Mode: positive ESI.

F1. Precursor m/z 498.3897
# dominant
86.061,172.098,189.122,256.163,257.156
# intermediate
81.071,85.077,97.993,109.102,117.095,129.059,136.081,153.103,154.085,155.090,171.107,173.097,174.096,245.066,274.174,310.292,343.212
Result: Ion formula probably C27H52N3O5+. A better scan would help confirm this. (p = 0.70). Retention time: 6.5 min.
Peak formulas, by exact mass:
274.174 C12H24N3O4+
257.156 C17H21O2+
256.163 C12H22N3O3+
189.122 C8H17N2O3+
173.097 C12H13O+
172.098 C8H14NO3+
154.085 C8H12NO2+
153.103 C8H13N2O+
109.102 C8H13+
86.061 C4H8NO+
85.077 C4H9N2+
81.071 C6H9+

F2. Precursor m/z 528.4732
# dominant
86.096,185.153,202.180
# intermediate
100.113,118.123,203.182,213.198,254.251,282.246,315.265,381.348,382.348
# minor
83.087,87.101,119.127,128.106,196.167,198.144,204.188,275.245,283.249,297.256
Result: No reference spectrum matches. Ranked ion formulas (unconfirmed): C35H62NO2+, score 0.32. Low-mass fragments fit 118.123 C6H16NO+, 100.113 C6H14N+, 86.096 C5H12N+. Often a marker: 86.096 (leucine or isoleucine immonium); isomers are possible. Retention time: 8.4 min.

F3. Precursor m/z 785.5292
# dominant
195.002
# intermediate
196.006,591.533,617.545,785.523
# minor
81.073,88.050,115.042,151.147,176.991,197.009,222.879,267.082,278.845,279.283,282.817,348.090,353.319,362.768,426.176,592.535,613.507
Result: Ion C41H79NaO10P+, likely [M+Na]+ of C41H79O10P; structure open. Likely class: Glycerophospholipids. (p = 0.86). Retention time: 9.0 min.
Peak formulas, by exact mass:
785.523 C41H79NaO10P+ (precursor)
195.002 C3H9NaO6P+

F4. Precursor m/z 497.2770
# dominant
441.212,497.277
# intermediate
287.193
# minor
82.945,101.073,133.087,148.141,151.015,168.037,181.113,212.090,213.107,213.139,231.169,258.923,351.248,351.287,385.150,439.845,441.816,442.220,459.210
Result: The ion is C28H43NaO4P+. This ion alone may not settle the call. Retention time: 8.1 min.

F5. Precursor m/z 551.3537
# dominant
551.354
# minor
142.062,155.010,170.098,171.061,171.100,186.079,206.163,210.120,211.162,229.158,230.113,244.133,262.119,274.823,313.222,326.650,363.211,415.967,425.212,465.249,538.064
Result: Ion formula probably C29H52NaO8+. This ion alone may not settle the call. Retention time: 7.2 min.

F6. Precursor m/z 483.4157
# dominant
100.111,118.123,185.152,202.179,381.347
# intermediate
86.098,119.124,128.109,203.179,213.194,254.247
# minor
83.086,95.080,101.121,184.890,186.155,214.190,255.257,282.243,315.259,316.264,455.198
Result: Ion C28H55N2O4+, likely [M+H]+ of C28H54N2O4; structure open. (p = 0.75). Retention time: 8.4 min.
Peak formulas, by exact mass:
381.347 C23H45N2O2+ loss of C5H10O2
282.243 C17H32NO2+
254.247 C16H32NO+
213.194 C12H25N2O+
203.179 C15H23+
202.179 C11H24NO2+
185.152 C11H21O2+
118.123 C6H16NO+
100.111 C6H14N+
86.098 C5H12N+
83.086 C6H11+
Candidates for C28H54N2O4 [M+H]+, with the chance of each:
CCCCCCCCCCCC(=O)NC(C(=O)NCCCCCCCCCCC(=O)O)C(C)C (0.48)
something else (0.52)

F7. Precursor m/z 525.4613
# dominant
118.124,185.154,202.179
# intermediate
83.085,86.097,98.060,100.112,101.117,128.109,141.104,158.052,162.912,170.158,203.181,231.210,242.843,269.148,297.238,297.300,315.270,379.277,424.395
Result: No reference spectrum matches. Formula: undetermined. Low-mass fragments fit 118.124 C6H16NO+, 100.112 C6H14N+, 86.097 C5H12N+, 83.085 C6H11+. Often a marker: 86.097 (leucine or isoleucine immonium); isomers are possible. Retention time: 9.3 min.

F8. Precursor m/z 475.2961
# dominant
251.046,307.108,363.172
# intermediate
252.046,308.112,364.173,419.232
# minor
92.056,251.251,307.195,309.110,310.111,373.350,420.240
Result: [M+H]+ of C28H43O4P; best candidate, uncertain: bis(2,4-ditert-butylphenyl) hydrogen phosphate, CC(C)(C)c1ccc(OP(=O)(O)Oc2ccc(C(C)(C)C)cc2C(C)(C)C)c(C(C)(C)C)c1. Likely class: Organic phosphoric acids and derivatives. (p = 0.54). Retention time: 8.1 min.
Peak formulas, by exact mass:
419.232 C24H36O4P+ loss of C4H8
363.172 C20H28O4P+ loss of C8H16
307.108 C16H20O4P+ loss of C12H24
Candidates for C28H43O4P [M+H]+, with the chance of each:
bis(2,4-ditert-butylphenyl) hydrogen phosphate, CC(C)(C)c1ccc(OP(=O)(O)Oc2ccc(C(C)(C)C)cc2C(C)(C)C)c(C(C)(C)C)c1 (0.54)
something else (0.46)

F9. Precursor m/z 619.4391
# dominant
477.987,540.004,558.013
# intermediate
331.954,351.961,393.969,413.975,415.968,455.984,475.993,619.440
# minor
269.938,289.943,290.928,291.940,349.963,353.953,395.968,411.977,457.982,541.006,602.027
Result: Ion formula probably C31H64NaO10+. This ion alone may not settle the call. Much of the strong signal is not assigned to this ion. Retention time: 7.6 min.

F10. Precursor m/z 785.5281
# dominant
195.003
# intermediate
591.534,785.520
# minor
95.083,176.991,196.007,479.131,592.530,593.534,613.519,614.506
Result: Ion formula probably C41H79NaO10P+. Retention time: 9.6 min.
Peak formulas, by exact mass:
195.003 C3H9NaO6P+
176.991 C3H7NaO5P+

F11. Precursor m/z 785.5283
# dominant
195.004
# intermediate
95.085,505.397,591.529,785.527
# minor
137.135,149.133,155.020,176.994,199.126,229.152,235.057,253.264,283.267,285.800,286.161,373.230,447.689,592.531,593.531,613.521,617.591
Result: Ion formula probably C41H79NaO10P+. (p = 0.62). Retention time: 8.5 min.
Peak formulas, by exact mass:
785.527 C41H79NaO10P+ (precursor)
617.591 C39H78NaO3+ loss of C2HO7P
505.397 C28H58O5P+
283.267 C18H35O2+
155.020 C3H7O7+
149.133 C11H17+
95.085 C7H11+

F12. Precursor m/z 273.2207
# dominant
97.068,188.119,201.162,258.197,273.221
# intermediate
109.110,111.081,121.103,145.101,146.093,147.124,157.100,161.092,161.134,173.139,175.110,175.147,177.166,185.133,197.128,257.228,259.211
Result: Ion formula probably C19H29O+. Retention time: 8.2 min.

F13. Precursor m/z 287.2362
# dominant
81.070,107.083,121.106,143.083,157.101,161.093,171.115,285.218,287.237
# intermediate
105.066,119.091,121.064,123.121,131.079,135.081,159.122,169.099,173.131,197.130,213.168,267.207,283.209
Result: The ion is C20H31O+. A better scan would help confirm this. Much of the strong signal is not assigned to this ion. Retention time: 8.0 min.

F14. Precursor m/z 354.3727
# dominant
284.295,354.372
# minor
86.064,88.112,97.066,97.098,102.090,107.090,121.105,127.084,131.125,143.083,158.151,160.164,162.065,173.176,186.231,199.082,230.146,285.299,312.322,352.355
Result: Ion C23H48NO+, likely [M+H]+ of C23H47NO; structure open. Likely class: Fatty Acyls. (p = 0.87). Retention time: 9.8 min.
Peak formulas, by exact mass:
354.372 C23H48NO+ (precursor)
284.295 C18H38NO+ loss of C5H10
102.090 C5H12NO+
97.066 C6H9O+
88.112 C5H14N+
Candidates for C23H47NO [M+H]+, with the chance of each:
amylamine-C18:0, CCCCCCCCCCCCCCCCCC(=O)NCCCCC (0.10)
N-(3-methylbutyl)octadecanamide, CCCCCCCCCCCCCCCCCC(=O)NCCC(C)C (0.05)
something else (0.85)

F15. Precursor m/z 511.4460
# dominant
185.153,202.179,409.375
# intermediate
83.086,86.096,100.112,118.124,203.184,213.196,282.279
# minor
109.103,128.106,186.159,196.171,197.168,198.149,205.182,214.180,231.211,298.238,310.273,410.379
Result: Ion formula probably C30H59N2O4+. (p = 0.51). Retention time: 9.0 min.
Peak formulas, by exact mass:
409.375 C25H49N2O2+ loss of C5H10O2
310.273 C19H36NO2+
298.238 C17H32NO3+
282.279 C18H36NO+
231.211 C17H27+
214.180 C12H24NO2+
213.196 C12H25N2O+
205.182 C11H25O3+
202.179 C11H24NO2+
198.149 C11H20NO2+
196.171 C12H22NO+
185.153 C11H21O2+
128.106 C7H14NO+
118.124 C6H16NO+
109.103 C8H13+
100.112 C6H14N+
86.096 C5H12N+
83.086 C6H11+

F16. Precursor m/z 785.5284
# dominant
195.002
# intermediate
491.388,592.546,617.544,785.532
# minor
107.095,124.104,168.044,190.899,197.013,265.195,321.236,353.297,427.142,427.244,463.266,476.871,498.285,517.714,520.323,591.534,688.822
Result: Ion C41H79NaO10P+, likely [M+Na]+ of C41H79O10P; structure open. Likely class: Glycerophospholipids. (p = 0.75). Retention time: 8.2 min.
Peak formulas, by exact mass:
785.532 C41H79NaO10P+ (precursor)
491.388 C27H56O5P+
195.002 C3H9NaO6P+

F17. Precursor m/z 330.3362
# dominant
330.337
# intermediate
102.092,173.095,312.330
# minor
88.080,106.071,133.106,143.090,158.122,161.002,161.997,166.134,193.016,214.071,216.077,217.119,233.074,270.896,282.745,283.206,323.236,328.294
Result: Ion formula probably C20H44NO2+. A better scan would help confirm this. Retention time: 6.7 min.

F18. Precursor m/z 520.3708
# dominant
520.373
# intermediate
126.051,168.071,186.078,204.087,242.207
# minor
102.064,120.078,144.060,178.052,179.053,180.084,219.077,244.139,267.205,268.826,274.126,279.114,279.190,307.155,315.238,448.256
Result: Ion formula probably C27H51N3NaO5+. This ion alone may not settle the call. (p = 0.68). Retention time: 6.5 min.
Peak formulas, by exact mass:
520.373 C27H51N3NaO5+ (precursor)
315.238 C18H32N2NaO+
307.155 C15H24NaO5+
204.087 C8H14NO5+

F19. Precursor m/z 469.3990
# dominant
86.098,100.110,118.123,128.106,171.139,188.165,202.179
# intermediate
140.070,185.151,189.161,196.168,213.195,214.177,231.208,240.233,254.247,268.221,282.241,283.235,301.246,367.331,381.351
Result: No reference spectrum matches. Ranked ion formulas (unconfirmed): C27H53N2O4+, score 0.62. The first would be C27H52N2O4 as [M+H]+. If C27H53N2O4+: fragment formulas: 381.351 C23H45N2O2+, 367.331 C22H43N2O2+, 301.246 C16H33N2O3+, 283.235 C16H31N2O2+, 282.241 C17H32NO2+, 254.247 C16H32NO+, 240.233 C15H30NO+, 231.208 C12H27N2O2+, 213.195 C12H25N2O+, 202.179 C11H24NO2+, 196.168 C12H22NO+, 189.161 C9H21N2O2+, 188.165 C10H22NO2+, 171.139 C10H19O2+, 140.070 C7H10NO2+, 128.106 C7H14NO+, 118.123 C6H16NO+, 100.110 C6H14N+, 86.098 C5H12N+. Retention time: 8.2 min.

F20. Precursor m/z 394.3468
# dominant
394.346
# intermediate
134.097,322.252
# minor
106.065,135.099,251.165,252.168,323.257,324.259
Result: [M+H]+ of C28H43N; best candidate, uncertain: DODPA, CC(C)(C)CC(C)(C)c1ccc(Nc2ccc(C(C)(C)CC(C)(C)C)cc2)cc1. Likely class: Benzene and substituted derivatives. (p = 0.70). Retention time: 10.1 min.
Peak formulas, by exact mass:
394.346 C28H44N+ (precursor)
322.252 C23H32N+ loss of C5H12
134.097 C9H12N+
106.065 C7H8N+
Candidates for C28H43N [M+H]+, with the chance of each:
DODPA, CC(C)(C)CC(C)(C)c1ccc(Nc2ccc(C(C)(C)CC(C)(C)C)cc2)cc1 (0.70)
CCCCCC(C)(C)c1ccc(Nc2ccc(C(C)(C)CCCCC)cc2)cc1 (0.12)
CCC(C)(C)C(C)(C)c1ccc(Nc2ccc(C(C)(C)C(C)(C)CC)cc2)cc1 (0.04)
something else (0.14)

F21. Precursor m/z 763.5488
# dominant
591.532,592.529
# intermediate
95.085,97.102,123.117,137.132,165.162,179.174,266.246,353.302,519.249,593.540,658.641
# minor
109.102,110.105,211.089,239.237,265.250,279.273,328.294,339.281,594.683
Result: Ion C41H80O10P+, likely [M+H]+ of C41H79O10P; structure open. (p = 0.75). Retention time: 8.2 min.
Peak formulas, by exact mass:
353.302 C22H41O3+
239.237 C16H31O+
165.162 C12H21+
137.132 C10H17+
123.117 C9H15+
109.102 C8H13+
97.102 C7H13+
95.085 C7H11+
Candidates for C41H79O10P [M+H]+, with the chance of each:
CCCCCCCCCCCCCCCC(=O)OCC(COP(=O)(O)OCC(O)CO)OC(=O)CCCCCCCCCC1CC1CCCCCC (0.04)
something else (0.96)

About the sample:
Source given for the study: environmental samples
MS platform: maXis
Preparation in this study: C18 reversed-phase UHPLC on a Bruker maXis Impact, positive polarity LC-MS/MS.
Setting: cave
Material: bacterial isolate
Title: Cave Bacteria Metabolic Profiling
